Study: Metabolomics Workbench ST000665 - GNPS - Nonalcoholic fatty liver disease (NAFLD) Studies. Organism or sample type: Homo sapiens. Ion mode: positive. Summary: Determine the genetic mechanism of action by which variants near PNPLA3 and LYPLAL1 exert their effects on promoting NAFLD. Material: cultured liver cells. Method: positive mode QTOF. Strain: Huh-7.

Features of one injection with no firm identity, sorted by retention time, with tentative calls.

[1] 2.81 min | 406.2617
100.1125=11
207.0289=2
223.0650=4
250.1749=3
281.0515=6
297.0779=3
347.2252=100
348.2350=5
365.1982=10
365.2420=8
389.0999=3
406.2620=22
Tentative formulas, best first: C20H40NO5S+ 0.22. By mass alone: 100.1125 C6H14N+.

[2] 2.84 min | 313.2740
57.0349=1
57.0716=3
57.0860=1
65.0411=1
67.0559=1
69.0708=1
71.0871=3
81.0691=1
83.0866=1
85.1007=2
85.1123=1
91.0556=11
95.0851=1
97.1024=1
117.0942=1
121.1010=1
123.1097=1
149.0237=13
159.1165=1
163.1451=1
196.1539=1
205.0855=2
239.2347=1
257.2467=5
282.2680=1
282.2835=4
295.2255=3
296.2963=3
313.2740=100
By mass alone: 91.0556 C7H7+, 85.1007 C6H13+, 83.0866 C6H11+. Often a marker: 91.0556 (benzyl or tropylium); isomers are possible.

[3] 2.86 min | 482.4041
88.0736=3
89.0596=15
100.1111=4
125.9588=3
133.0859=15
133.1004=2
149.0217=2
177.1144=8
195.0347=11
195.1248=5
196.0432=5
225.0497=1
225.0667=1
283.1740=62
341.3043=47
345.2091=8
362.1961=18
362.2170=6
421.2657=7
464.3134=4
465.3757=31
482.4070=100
Ion C25H56NO7+, likely [M+NH4]+ of C25H52O7; structure open.

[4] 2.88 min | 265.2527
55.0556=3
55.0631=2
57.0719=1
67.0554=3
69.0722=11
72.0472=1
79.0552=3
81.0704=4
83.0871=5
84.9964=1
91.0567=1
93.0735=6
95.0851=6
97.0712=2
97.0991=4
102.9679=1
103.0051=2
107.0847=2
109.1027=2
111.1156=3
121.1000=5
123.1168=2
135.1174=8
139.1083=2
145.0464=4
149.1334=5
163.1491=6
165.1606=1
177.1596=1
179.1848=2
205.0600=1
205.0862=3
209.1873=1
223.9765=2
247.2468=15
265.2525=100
Composition C18H33O+; not identified further. Possibly formed in the source.

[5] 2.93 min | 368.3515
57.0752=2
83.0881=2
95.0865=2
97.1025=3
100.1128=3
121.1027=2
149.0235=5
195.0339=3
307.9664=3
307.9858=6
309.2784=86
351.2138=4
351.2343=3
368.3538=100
Tentative formulas, best first: C23H46NO2+ 0.63. Top candidate: [M+H]+ of C23H45NO2. Neutral losses: C3H9N to 309.2784.

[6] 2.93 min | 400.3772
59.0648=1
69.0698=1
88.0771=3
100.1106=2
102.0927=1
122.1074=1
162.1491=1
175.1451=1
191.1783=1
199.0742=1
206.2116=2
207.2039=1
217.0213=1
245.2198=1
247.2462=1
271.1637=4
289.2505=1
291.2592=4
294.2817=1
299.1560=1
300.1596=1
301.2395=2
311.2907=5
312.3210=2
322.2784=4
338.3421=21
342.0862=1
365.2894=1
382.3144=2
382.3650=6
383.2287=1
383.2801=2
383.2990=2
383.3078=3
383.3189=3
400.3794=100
Composition C24H50NO3+; not identified further.

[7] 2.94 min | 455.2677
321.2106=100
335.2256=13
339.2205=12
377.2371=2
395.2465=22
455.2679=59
Tentative formulas, best first: C22H39N4O4S+ 0.12.

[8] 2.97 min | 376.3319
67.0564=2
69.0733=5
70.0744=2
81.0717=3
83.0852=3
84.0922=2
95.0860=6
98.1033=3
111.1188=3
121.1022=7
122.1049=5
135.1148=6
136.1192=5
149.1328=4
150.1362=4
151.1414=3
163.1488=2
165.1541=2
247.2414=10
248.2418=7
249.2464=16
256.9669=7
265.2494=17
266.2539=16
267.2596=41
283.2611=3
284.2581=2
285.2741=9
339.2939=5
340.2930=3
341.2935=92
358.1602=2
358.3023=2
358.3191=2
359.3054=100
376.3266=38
Best ion formula, uncertain: C21H44NO4+. The selected precursor is its M+2 isotope peak. Confidence 0.80.

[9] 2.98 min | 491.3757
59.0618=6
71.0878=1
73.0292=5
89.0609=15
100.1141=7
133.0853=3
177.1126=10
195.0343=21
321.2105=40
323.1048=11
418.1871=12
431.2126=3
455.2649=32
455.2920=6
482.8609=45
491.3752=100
By mass alone: 89.0609 C4H9O2+, 73.0292 C3H5O2+. Often a marker: 89.0609 (polyethylene glycol unit); isomers are possible.

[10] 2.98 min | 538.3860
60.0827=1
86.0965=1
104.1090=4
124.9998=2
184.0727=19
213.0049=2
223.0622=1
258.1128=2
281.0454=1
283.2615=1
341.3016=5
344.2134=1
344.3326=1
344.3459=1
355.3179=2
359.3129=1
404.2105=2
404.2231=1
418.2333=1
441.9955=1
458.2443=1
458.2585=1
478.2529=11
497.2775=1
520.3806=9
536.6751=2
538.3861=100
Likely the lipid LPC 19:0 (C27H56NO7P, [M+H]+). Confidence 0.71.
Fragment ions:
124.9998 = C2H6O4P+
184.0727 = C5H15NO4P+
520.3806 = C27H55NO6P+
538.3861 = C27H57NO7P+ (precursor)

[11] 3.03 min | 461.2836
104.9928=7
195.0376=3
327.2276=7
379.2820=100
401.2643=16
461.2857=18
Tentative formulas, best first: C22H41N2O8+ 0.17. Neutral losses: C2H4O2 to 401.2643.

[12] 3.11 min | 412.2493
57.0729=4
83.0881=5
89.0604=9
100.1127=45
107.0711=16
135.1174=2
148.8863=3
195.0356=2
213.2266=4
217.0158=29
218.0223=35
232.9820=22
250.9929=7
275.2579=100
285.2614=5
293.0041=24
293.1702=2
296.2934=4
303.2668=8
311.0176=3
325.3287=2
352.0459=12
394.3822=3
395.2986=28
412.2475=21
By mass alone: 107.0711 C4H11O3+, 100.1127 C6H14N+, 89.0604 C4H9O2+.

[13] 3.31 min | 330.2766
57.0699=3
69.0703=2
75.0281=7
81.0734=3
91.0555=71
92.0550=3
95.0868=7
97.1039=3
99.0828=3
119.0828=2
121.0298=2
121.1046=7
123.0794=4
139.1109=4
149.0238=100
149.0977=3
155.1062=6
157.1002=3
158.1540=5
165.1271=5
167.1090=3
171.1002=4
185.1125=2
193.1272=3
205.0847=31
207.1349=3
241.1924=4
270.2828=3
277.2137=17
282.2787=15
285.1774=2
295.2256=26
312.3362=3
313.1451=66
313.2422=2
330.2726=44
By mass alone: 95.0868 C7H11+, 91.0555 C7H7+. Often a marker: 91.0555 (benzyl or tropylium); isomers are possible.

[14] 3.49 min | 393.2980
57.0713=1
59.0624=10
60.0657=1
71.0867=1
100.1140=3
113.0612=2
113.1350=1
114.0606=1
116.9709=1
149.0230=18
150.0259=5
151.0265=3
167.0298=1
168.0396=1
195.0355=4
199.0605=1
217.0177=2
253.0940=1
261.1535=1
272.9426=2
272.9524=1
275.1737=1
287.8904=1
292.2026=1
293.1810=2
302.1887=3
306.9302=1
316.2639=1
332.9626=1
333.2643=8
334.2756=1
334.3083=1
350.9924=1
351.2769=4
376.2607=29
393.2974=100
Best ion formula, uncertain: C22H42NaO4+. The call may need more than this one scan.

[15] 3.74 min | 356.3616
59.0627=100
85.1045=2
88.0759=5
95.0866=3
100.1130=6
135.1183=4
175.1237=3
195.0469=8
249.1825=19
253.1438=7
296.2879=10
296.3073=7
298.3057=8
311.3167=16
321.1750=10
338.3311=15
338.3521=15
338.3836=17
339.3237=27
Neutral losses: H2O to 338.3521. By mass alone: 100.1130 C6H14N+, 88.0759 C4H10NO+.
